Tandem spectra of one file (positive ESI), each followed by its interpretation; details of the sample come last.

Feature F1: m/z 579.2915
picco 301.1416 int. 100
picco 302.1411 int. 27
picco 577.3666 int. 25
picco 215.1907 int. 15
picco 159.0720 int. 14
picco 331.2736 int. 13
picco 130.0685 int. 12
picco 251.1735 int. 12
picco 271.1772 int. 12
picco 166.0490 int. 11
Best ion formula, uncertain: C32H44NaO8+. A better scan would help confirm this. Much of the strong signal is not assigned to this ion. It comes off at 7.5 min.

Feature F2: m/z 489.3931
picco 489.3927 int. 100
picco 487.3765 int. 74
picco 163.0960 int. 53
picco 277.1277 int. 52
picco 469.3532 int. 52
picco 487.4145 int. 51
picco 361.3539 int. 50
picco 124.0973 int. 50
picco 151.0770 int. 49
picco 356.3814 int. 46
Best ion formula, uncertain: C31H53O4+. Much of the strong signal is not assigned to this ion. It comes off at 10.4 min.

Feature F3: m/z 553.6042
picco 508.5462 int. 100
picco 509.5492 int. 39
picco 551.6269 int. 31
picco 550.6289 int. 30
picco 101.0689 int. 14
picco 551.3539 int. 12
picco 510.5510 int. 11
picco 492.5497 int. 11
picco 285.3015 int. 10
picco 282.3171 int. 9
Neutral losses: C2H7N to 508.5462. It comes off at 10.8 min.

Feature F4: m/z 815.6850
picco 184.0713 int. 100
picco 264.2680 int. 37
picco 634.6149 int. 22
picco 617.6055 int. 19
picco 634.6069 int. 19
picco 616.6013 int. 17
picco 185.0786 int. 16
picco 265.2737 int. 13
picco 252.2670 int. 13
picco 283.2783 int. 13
Unassigned. It comes off at 12.0 min.

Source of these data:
Source given for the study: Pseudomonas aeruginosa group
Mass spectrometer: maXis
Sample: setting: pH 5; health: cystic fibrosis; material: sputum culture in artificial CF medium
Project: WinCF pH Experiments
Keywords: cystic fibrosis
